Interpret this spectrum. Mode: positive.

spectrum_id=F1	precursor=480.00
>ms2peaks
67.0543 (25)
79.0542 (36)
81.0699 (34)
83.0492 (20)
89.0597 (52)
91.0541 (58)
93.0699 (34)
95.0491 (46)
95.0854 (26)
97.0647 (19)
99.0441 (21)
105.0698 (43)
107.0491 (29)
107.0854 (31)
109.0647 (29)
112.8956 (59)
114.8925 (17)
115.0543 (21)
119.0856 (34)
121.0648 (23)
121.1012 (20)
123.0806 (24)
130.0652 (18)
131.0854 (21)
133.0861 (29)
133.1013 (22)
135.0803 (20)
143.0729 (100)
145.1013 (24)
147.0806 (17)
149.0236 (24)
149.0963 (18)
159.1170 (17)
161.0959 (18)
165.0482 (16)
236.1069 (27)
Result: Low-mass fragments fit 161.0959 C11H13O+, 159.1170 C12H15+, 149.0963 C10H13O+, 145.1013 C11H13+, 135.0803 C9H11O+, 133.1013 C10H13+, 133.0861 C6H13O3+, 131.0854 C10H11+, 130.0652 C9H8N+, 123.0806 C8H11O+, 121.1012 C9H13+, 121.0648 C8H9O+, 119.0856 C9H11+, 115.0543 C9H7+, 109.0647 C7H9O+, 107.0854 C8H11+, 107.0491 C7H7O+, 105.0698 C8H9+, 99.0441 C5H7O2+, 97.0647 C6H9O+, 95.0854 C7H11+, 95.0491 C6H7O+, 93.0699 C7H9+, 91.0541 C7H7+, 89.0597 C4H9O2+, 83.0492 C5H7O+, 81.0699 C6H9+, 79.0542 C6H7+, 67.0543 C5H7+. Commonly read as 133.0861 (polyethylene glycol unit), 130.0652 (indole methylene), 91.0541 (benzyl or tropylium), though other structures fit. Retention 664 s.

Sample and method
Source given for the study: Water
Preparation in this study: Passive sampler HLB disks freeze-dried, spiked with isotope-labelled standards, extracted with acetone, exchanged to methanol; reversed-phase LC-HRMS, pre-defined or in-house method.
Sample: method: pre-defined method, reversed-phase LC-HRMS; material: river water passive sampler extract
